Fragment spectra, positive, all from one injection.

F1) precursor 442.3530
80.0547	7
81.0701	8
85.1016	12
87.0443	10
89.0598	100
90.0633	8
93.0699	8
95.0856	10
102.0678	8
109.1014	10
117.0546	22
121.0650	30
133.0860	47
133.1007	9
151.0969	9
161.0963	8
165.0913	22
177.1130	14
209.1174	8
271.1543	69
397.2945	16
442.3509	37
Likely formula C25H44O5 ([M+NH4]+, ion C25H48NO5+). Elutes at 649 s.
Peak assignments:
442.3509: C25H48NO5+ precursor
397.2945: C23H41O5+ (C2H7N lost)
271.1543: C14H23O5+
209.1174: C12H17O3+
165.0913: C10H13O2+
161.0963: C11H13O+
151.0969: C6H15O4+
133.1007: C10H13+
121.0650: C8H9O+
117.0546: C5H9O3+
109.1014: C8H13+
95.0856: C7H11+
93.0699: C7H9+
87.0443: C4H7O2+
85.1016: C6H13+
81.0701: C6H9+

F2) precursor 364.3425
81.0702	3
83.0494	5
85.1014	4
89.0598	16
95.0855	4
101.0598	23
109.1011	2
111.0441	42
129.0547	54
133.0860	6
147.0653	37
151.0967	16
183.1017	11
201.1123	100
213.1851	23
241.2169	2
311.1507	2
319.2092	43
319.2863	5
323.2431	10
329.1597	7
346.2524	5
Tentative composition C20H46NO4+. Elutes at 651 s.

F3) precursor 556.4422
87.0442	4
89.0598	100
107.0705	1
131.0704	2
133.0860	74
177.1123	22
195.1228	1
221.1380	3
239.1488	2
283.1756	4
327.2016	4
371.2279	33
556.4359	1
Likely Octaethylene glycol monododecyl ether, CCCCCCCCCCCCOCCOCCOCCOCCOCCOCCOCCOCCO or a close isomer (C28H58O9, [M+NH4]+). Class: Organooxygen compounds. Elutes at 653 s.
Structure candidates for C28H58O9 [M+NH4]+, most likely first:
Octaethylene glycol monododecyl ether, CCCCCCCCCCCCOCCOCCOCCOCCOCCOCCOCCOCCO: 0.75
not listed: 0.25
Peak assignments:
556.4359: C28H62NO9+ precursor
371.2279: C16H35O9+
327.2016: C14H31O8+
283.1756: C12H27O7+
177.1123: C8H17O4+
133.0860: C6H13O3+
89.0598: C4H9O2+

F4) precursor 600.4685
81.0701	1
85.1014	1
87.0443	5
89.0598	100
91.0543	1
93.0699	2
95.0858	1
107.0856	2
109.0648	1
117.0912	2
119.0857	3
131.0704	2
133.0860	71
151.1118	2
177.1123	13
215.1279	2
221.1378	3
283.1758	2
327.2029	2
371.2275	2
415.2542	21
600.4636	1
Likely Polidocanol, CCCCCCCCCCCCOCCOCCOCCOCCOCCOCCOCCOCCOCCO or a close isomer (C30H62O10, [M+NH4]+). Class: Organooxygen compounds. Elutes at 653 s.
Structure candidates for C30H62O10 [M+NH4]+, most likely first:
Polidocanol, CCCCCCCCCCCCOCCOCCOCCOCCOCCOCCOCCOCCOCCO: 0.86
not listed: 0.14
Peak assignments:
600.4636: C30H66NO10+ precursor
415.2542: C18H39O10+
177.1123: C8H17O4+
133.0860: C6H13O3+
89.0598: C4H9O2+
87.0443: C4H7O2+

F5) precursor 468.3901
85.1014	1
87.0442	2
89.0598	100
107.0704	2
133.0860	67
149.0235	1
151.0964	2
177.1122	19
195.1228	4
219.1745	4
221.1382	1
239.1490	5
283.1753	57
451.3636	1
Likely formula C24H50O7 ([M+NH4]+, ion C24H54NO7+). Class: Organooxygen compounds. Elutes at 654 s.
Structure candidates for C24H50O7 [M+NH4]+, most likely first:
Hexaethylene glycol monododecyl ether, CCCCCCCCCCCCOCCOCCOCCOCCOCCOCCO: 0.38
CCCCCCCCCCC(C)OCCOCCOCCOCCOCCOCCO (in silico): 0.05
not listed: 0.57
Peak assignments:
283.1753: C12H27O7+
239.1490: C10H23O6+
195.1228: C8H19O5+

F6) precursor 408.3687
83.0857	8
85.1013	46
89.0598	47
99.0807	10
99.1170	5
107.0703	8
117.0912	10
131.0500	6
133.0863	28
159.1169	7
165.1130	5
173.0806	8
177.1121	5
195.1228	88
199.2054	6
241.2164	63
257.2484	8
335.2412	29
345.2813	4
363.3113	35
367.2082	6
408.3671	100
Tentative composition C22H50NO5+. Elutes at 657 s.
Peak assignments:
408.3671: C22H50NO5+ precursor
363.3113: C20H43O5+ (C2H7N lost)
199.2054: C13H27O+
195.1228: C8H19O5+
165.1130: C7H17O4+
159.1169: C12H15+
117.0912: C6H13O2+
107.0703: C4H11O3+
99.1170: C7H15+
99.0807: C6H11O+
85.1013: C6H13+
83.0857: C6H11+

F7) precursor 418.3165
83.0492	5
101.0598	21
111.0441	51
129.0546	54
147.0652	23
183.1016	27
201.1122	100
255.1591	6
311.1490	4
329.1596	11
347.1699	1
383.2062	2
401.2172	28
Likely formula C22H40O6 ([M+NH4]+, ion C22H44NO6+). This scan alone may not settle the call. Elutes at 658 s.
Peak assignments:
201.1122: C10H17O4+
183.1016: C10H15O3+
147.0652: C6H11O4+
111.0441: C6H7O2+
101.0598: C5H9O2+
83.0492: C5H7O+

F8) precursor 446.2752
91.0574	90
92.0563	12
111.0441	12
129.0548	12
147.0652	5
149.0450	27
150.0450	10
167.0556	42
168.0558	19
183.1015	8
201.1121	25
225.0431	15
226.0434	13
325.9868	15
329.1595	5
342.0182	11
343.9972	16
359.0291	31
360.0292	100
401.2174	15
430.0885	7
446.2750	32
Tentative composition C22H40NO8+. This scan alone may not settle the call. Some main peaks are unassigned, so the spectrum may be mixed. Elutes at 658 s.

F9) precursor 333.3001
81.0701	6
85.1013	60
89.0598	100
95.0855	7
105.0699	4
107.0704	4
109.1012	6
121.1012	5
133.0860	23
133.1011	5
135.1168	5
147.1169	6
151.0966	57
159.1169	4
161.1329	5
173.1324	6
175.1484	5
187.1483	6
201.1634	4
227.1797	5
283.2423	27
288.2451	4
Tentatively 2-[2-(2-tridecoxyethoxy)ethoxy]ethanol, CCCCCCCCCCCCCOCCOCCOCCO or a related isomer (C19H40O4, [M+H]+). Class: Organooxygen compounds. Elutes at 659 s.
Structure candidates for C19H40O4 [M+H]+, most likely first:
2-[2-(2-tridecoxyethoxy)ethoxy]ethanol, CCCCCCCCCCCCCOCCOCCOCCO: 0.18
not listed: 0.82
Peak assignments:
175.1484: C13H19+
161.1329: C12H17+
151.0966: C6H15O4+
147.1169: C11H15+
135.1168: C10H15+
133.1011: C10H13+
121.1012: C9H13+
109.1012: C8H13+
107.0704: C4H11O3+
105.0699: C8H9+
95.0855: C7H11+
85.1013: C6H13+
81.0701: C6H9+

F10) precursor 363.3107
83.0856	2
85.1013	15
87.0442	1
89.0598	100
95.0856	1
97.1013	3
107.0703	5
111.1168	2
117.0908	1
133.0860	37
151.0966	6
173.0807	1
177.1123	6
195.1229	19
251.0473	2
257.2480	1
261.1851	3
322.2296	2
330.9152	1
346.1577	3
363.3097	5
Tentatively 3,6,9,12-Tetraoxatetracosan-1-ol, CCCCCCCCCCCCOCCOCCOCCOCCO or a related isomer (C20H42O5, [M+H]+). Class: Organooxygen compounds. Elutes at 660 s.
Structure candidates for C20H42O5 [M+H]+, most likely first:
3,6,9,12-Tetraoxatetracosan-1-ol, CCCCCCCCCCCCOCCOCCOCCOCCO: 0.30
2-[2-[2-[2-(3-methylundecoxy)ethoxy]ethoxy]ethoxy]ethanol, CCCCCCCCC(C)CCOCCOCCOCCOCCO: 0.03
not listed: 0.67
Peak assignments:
363.3097: C20H43O5+ precursor
195.1229: C8H19O5+
151.0966: C6H15O4+
107.0703: C4H11O3+
85.1013: C6H13+

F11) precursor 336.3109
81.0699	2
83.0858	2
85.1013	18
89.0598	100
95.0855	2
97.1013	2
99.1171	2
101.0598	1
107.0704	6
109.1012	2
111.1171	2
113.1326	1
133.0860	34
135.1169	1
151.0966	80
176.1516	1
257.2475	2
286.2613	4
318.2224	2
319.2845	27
Likely Triethylene Glycol Monododecyl Ether, CCCCCCCCCCCCOCCOCCOCCO or a close isomer (C18H38O4, [M+NH4]+). Class: Organooxygen compounds. Elutes at 661 s.
Structure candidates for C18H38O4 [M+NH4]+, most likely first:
Triethylene Glycol Monododecyl Ether, CCCCCCCCCCCCOCCOCCOCCO: 0.72
2-[2-[2-(10-methylundecoxy)ethoxy]ethoxy]ethanol, CC(C)CCCCCCCCCOCCOCCOCCO: 0.06
2-[2-[2-(3-methylundecoxy)ethoxy]ethoxy]ethanol, CCCCCCCCC(C)CCOCCOCCOCCO: 0.05
2-[2-[2-(9-methylundecoxy)ethoxy]ethoxy]ethanol, CCC(C)CCCCCCCCOCCOCCOCCO: 0.04
2-[2-[2-(5-methylundecoxy)ethoxy]ethoxy]ethanol, CCCCCCC(C)CCCCOCCOCCOCCO: 0.03
not listed: 0.10
Peak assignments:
319.2845: C18H39O4+ (NH3 lost)
151.0966: C6H15O4+
107.0704: C4H11O3+
85.1013: C6H13+

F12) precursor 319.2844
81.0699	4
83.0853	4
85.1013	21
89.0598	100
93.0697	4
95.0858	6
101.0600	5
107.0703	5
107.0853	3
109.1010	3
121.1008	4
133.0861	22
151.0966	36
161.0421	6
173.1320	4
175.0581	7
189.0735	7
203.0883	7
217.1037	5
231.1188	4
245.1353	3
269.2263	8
Likely Triethylene Glycol Monododecyl Ether, CCCCCCCCCCCCOCCOCCOCCO or a close isomer (C18H38O4, [M+H]+). Class: Organooxygen compounds. Elutes at 661 s.
Structure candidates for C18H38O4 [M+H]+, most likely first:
Triethylene Glycol Monododecyl Ether, CCCCCCCCCCCCOCCOCCOCCO: 0.76
not listed: 0.24
Peak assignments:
151.0966: C6H15O4+
121.1008: C9H13+
107.0703: C4H11O3+
101.0600: C5H9O2+
95.0858: C7H11+
85.1013: C6H13+

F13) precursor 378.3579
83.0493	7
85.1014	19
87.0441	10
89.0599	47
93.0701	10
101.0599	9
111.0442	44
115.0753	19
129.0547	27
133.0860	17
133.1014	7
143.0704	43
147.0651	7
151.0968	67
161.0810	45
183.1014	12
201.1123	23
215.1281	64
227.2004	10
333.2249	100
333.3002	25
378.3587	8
Tentative composition C21H48NO4+. Elutes at 662 s.

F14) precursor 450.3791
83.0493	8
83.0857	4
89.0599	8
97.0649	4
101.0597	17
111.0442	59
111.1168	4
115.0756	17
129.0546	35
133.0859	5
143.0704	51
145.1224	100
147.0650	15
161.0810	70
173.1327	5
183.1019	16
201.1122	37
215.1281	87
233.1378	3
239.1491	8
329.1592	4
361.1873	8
Tentative composition C24H52NO6+. This scan alone may not settle the call. Elutes at 663 s.
Peak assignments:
239.1491: C10H23O6+
215.1281: C11H19O4+
201.1122: C10H17O4+
183.1019: C10H15O3+
173.1327: C13H17+
161.0810: C7H13O4+
147.0650: C6H11O4+
145.1224: C8H17O2+
143.0704: C7H11O3+
115.0756: C6H11O2+
111.0442: C6H7O2+
101.0597: C5H9O2+
97.0649: C6H9O+
83.0493: C5H7O+

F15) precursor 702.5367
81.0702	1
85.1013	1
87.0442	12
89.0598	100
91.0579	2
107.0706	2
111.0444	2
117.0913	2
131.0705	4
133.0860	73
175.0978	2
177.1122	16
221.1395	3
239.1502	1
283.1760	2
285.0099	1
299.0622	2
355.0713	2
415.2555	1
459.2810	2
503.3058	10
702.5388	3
Tentative composition C35H76NO12+. Elutes at 665 s.
Structure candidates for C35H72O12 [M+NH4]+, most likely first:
CCCCCCCCCCCCCOCCOCCOCCOCCOCCOCCOCCOCCOCCOCCOCCO: 0.41
not listed: 0.59
Peak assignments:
702.5388: C35H76NO12+ precursor
503.3058: C22H47O12+
177.1122: C8H17O4+
133.0860: C6H13O3+
131.0705: C6H11O3+
89.0598: C4H9O2+
87.0442: C4H7O2+

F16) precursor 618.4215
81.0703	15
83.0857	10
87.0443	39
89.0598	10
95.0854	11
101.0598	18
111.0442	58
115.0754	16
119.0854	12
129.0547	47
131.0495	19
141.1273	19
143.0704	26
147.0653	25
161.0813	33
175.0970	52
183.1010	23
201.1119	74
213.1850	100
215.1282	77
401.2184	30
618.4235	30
Likely formula C32H56O10 ([M+NH4]+, ion C32H60NO10+). Elutes at 666 s.
Peak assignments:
618.4235: C32H60NO10+ precursor
401.2184: C20H33O8+
215.1282: C11H19O4+
213.1850: C13H25O2+
201.1119: C10H17O4+
183.1010: C10H15O3+
175.0970: C8H15O4+
161.0813: C7H13O4+
147.0653: C6H11O4+
143.0704: C7H11O3+
141.1273: C9H17O+
131.0495: C9H7O+
119.0854: C9H11+
115.0754: C6H11O2+
111.0442: C6H7O2+
101.0598: C5H9O2+
95.0854: C7H11+
89.0598: C4H9O2+
87.0443: C4H7O2+
83.0857: C6H11+
81.0703: C6H9+

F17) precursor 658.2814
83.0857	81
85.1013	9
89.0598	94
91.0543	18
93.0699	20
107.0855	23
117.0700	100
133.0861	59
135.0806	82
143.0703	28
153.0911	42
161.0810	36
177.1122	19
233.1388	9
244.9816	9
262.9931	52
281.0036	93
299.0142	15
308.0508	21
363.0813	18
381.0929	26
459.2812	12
By mass alone: 161.0810 C7H13O4+, 153.0911 C9H13O2+, 143.0703 C7H11O3+, 135.0806 C9H11O+, 133.0861 C6H13O3+, 117.0700 C9H9+, 107.0855 C8H11+, 93.0699 C7H9+, 91.0543 C7H7+, 89.0598 C4H9O2+, 85.1013 C6H13+, 83.0857 C6H11+. Possible markers: 133.0861 (polyethylene glycol unit), 91.0543 (benzyl or tropylium), 89.0598 (polyethylene glycol unit). Elutes at 668 s.

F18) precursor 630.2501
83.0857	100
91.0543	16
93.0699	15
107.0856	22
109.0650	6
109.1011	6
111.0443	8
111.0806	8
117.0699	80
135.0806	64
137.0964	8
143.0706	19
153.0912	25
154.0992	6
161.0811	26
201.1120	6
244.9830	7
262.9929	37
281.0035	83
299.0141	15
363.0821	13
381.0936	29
Formula candidates: C27H40N3O14+ (97% of fragment height). By mass alone: 161.0811 C7H13O4+, 153.0912 C9H13O2+, 143.0706 C7H11O3+, 137.0964 C9H13O+, 135.0806 C9H11O+, 117.0699 C9H9+, 111.0806 C7H11O+, 111.0443 C6H7O2+, 109.1011 C8H13+, 109.0650 C7H9O+, 107.0856 C8H11+, 93.0699 C7H9+, 91.0543 C7H7+, 83.0857 C6H11+. Possible markers: 91.0543 (benzyl or tropylium). Elutes at 669 s.

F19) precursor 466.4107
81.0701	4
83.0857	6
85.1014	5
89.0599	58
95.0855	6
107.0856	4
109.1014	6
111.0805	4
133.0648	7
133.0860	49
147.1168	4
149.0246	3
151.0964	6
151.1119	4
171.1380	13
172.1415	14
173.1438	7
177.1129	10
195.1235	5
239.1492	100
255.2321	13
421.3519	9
Likely formula C25H52O6 ([M+NH4]+, ion C25H56NO6+). Elutes at 670 s.
Structure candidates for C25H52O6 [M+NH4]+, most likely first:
CCCCCCCCCCCCCCCOCCOCCOCCOCCOCCO: 0.22
CCCCCCCCCCCCCC(C)OCCOCCOCCOCCOCCO (in silico): 0.04
not listed: 0.74
Peak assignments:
421.3519: C23H49O6+ (C2H7N lost)
255.2321: C16H31O2+
239.1492: C10H23O6+
195.1235: C8H19O5+
171.1380: C10H19O2+
151.0964: C6H15O4+
133.0648: C9H9O+
111.0805: C7H11O+
109.1014: C8H13+
95.0855: C7H11+
85.1014: C6H13+
83.0857: C6H11+
81.0701: C6H9+

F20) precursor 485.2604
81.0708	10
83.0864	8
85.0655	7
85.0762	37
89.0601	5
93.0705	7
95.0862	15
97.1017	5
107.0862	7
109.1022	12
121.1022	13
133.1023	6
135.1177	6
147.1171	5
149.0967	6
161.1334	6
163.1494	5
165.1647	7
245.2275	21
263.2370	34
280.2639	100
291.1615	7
By mass alone: 149.0967 C10H13O+, 147.1171 C11H15+, 97.1017 C7H13+, 93.0705 C7H9+, 89.0601 C4H9O2+, 85.0762 C4H9N2+. Elutes at 672 s.

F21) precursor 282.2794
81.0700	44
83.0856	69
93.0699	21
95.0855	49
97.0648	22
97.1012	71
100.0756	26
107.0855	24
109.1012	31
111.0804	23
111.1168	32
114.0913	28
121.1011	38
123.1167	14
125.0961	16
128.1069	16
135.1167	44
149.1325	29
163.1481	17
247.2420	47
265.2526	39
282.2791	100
A weak lead: FA 18:1 amide, C18H35NO, [M+H]+. Elutes at 674 s.
Peak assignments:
282.2791: C18H36NO+ precursor
265.2526: C18H33O+ (NH3 lost)
247.2420: C18H31+ (H2O + NH3 lost)
149.1325: C11H17+
135.1167: C10H15+
128.1069: C7H14NO+
125.0961: C8H13O+
123.1167: C9H15+
121.1011: C9H13+
114.0913: C6H12NO+
111.1168: C8H15+
111.0804: C7H11O+
109.1012: C8H13+
107.0855: C8H11+
100.0756: C5H10NO+
97.1012: C7H13+
97.0648: C6H9O+
95.0855: C7H11+
93.0699: C7H9+
83.0856: C6H11+
81.0700: C6H9+

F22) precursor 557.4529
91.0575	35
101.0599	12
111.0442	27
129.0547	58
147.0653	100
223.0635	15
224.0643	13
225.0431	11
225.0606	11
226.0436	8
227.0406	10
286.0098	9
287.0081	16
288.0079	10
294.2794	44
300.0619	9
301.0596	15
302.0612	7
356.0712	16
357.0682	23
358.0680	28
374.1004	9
Formula candidates: C31H61N2O6+ (45% of fragment height). By mass alone: 147.0653 C6H11O4+, 111.0442 C6H7O2+, 101.0599 C5H9O2+. Elutes at 675 s.

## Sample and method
Source given for the study: environmental samples
Acquired on: Q Exactive
Study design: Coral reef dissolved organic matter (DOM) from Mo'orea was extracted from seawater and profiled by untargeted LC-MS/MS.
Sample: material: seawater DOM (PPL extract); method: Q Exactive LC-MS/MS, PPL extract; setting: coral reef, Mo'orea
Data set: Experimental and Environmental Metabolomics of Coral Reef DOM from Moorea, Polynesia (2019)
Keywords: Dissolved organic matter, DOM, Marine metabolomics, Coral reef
